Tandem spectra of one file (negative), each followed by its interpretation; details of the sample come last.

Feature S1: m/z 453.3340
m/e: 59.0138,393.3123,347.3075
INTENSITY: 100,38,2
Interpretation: Best ion formula, uncertain: C25H45N2O5-. CE 27.5.
Peak assignments: 393.3123: C23H41N2O3-; 59.0138: C2H3O2-

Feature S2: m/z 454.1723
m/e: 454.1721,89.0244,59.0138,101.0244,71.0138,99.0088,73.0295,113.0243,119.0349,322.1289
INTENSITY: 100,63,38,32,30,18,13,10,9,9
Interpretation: [M-H]- of C21H29NO10; a weak lead is Makomotine B, OCC1(O)COC(OCC2OC(OCCc3c[nH]c4ccccc34)C(O)C(O)C2O)C1O or something close to it. CE 27.5.
Chance of each structure for C21H29NO10 [M-H]-: Makomotine B, OCC1(O)COC(OCC2OC(OCCc3c[nH]c4ccccc34)C(O)C(O)C2O)C1O, p=0.32; something else, p=0.68
Peak assignments: 454.1721: C21H28NO10- (precursor); 119.0349: C4H7O4-; 113.0243: C5H5O3-; 101.0244: C4H5O3-; 99.0088: C4H3O3-; 89.0244: C3H5O3-; 73.0295: C3H5O2-; 71.0138: C3H3O2-; 59.0138: C2H3O2-

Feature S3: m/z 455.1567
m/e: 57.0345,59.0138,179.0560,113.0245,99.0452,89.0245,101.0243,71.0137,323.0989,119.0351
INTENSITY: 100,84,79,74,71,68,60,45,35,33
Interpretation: C21H27O11-; most likely C21H28O11 as [M-H]-. No structure assigned. CE 27.5.
Chance of each structure for C21H28O11 [M-H]-: C#CC(c1ccccc1)C1(O)OC(COC2OC(CO)C(O)C(O)C2O)C(O)C(O)C1O, p=0.07; C#CC(OC1OC(COC2OC(CO)C(O)C(O)C2O)C(O)C(O)C1O)c1ccccc1, p=0.04; something else, p=0.89
Peak assignments: 323.0989: C12H19O10-; 179.0560: C6H11O6-; 119.0351: C4H7O4-; 113.0245: C5H5O3-; 101.0243: C4H5O3-; 99.0452: C5H7O2-; 89.0245: C3H5O3-; 71.0137: C3H3O2-; 59.0138: C2H3O2-; 57.0345: C3H5O-

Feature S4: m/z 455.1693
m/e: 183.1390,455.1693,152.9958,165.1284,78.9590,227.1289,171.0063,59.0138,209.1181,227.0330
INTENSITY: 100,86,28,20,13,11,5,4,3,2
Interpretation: A weak lead: LPG 12:2;O2, C18H33O11P, [M-H]-. CE 27.5.
Peak assignments: 455.1693: C18H32O11P- (precursor); 227.1289: C12H19O4-; 183.1390: C11H19O2-; 171.0063: C3H8O6P-; 165.1284: C11H17O-; 152.9958: C3H6O5P-; 78.9590: O3P-; 59.0138: C2H3O2-

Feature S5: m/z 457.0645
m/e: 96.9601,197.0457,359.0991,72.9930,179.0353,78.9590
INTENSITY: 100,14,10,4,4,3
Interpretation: C15H21O14S-; most likely C15H22O14S as [M-H]-. No structure assigned. CE 27.5.
Peak assignments: 359.0991: C15H19O10-; 197.0457: C9H9O5-; 179.0353: C9H7O4-; 96.9601: HO4S-; 72.9930: C2HO3-

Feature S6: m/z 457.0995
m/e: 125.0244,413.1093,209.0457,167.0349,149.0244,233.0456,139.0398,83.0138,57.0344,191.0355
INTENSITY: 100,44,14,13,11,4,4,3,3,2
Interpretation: Best ion formula, uncertain: C19H21O13-. CE 27.5.
Peak assignments: 413.1093: C18H21O11-; 233.0456: C12H9O5-; 209.0457: C10H9O5-; 167.0349: C8H7O4-; 149.0244: C8H5O3-; 139.0398: C7H7O3-; 125.0244: C6H5O3-

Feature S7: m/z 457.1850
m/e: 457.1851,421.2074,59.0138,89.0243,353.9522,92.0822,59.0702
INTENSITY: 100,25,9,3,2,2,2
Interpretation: Low-mass fragments fit 89.0243 C3H5O3-, 59.0138 C2H3O2-. CE 27.5.

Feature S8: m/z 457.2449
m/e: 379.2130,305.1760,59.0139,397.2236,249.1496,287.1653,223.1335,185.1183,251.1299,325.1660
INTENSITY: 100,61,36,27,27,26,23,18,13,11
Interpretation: Losses from the precursor: C2H4O2 to 397.2236. Low-mass fragments fit 59.0139 C2H3O2-. Ranked ion formulas (unconfirmed): C24H33N4O5- (94% of fragment height). CE 27.5.

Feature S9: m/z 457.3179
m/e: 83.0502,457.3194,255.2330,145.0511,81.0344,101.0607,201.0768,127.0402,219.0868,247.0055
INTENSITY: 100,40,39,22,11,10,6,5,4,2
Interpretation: Best ion formula, uncertain: C25H45O7-. CE 27.5.
Peak assignments: 457.3194: C25H45O7- (precursor); 255.2330: C16H31O2-; 201.0768: C9H13O5-; 145.0511: C6H9O4-; 127.0402: C6H7O3-; 101.0607: C5H9O2-; 83.0502: C5H7O-; 81.0344: C5H5O-

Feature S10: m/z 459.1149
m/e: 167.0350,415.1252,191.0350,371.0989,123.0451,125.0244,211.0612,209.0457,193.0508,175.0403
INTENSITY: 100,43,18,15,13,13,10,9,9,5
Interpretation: C19H23O13-; most likely C19H24O13 as [M-H]-. No structure assigned. CE 27.5.
Peak assignments: 415.1252: C18H23O11-; 371.0989: C16H19O10-; 211.0612: C10H11O5-; 209.0457: C10H9O5-; 193.0508: C10H9O4-; 191.0350: C10H7O4-; 175.0403: C10H7O3-; 167.0350: C8H7O4-; 125.0244: C6H5O3-; 123.0451: C7H7O2-

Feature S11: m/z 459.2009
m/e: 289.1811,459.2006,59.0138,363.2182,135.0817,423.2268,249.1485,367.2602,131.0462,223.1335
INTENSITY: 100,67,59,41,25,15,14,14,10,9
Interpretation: Low-mass fragments fit 135.0817 C9H11O-, 59.0138 C2H3O2-. CE 27.5.

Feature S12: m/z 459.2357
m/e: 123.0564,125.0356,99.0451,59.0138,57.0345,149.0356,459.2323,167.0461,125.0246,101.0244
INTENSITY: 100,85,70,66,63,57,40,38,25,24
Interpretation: Low-mass fragments fit 125.0356 C5H5N2O2-, 125.0246 C6H5O3-, 123.0564 C6H7N2O-, 101.0244 C4H5O3-, 99.0451 C5H7O2-, 59.0138 C2H3O2-, 57.0345 C3H5O-. Ranked ion formulas (unconfirmed): C21H35N2O9- (98% of fragment height); C22H39N2O4S2- (95% of fragment height). CE 27.5.

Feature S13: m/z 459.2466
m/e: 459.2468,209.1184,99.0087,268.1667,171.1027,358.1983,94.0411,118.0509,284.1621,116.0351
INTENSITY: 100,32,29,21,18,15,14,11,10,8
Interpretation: Low-mass fragments fit 171.1027 C9H15O3-, 118.0509 C4H8NO3-, 116.0351 C4H6NO3-, 99.0087 C4H3O3-, 94.0411 C4H4N3-. Ranked ion formulas (unconfirmed): C20H35N4O8- (96% of fragment height). CE 27.5.

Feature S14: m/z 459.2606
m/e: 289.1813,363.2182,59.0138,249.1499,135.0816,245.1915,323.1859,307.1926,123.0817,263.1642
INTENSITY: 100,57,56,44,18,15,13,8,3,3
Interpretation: Low-mass fragments fit 135.0816 C9H11O-, 59.0138 C2H3O2-. Ranked ion formulas (unconfirmed): C24H35N4O5- (94% of fragment height). CE 27.5.

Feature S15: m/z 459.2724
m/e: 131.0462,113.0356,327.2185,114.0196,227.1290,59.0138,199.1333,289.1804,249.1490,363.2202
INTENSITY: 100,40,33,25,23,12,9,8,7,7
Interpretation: Low-mass fragments fit 114.0196 C4H4NO3-, 113.0356 C4H5N2O2-, 59.0138 C2H3O2-. Ranked ion formulas (unconfirmed): C23H35N6O4- (98% of fragment height). CE 27.5.

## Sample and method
Species named by the depositors: Astragalus membranaceus
Mass spectrometer: Q Exactive
Dataset: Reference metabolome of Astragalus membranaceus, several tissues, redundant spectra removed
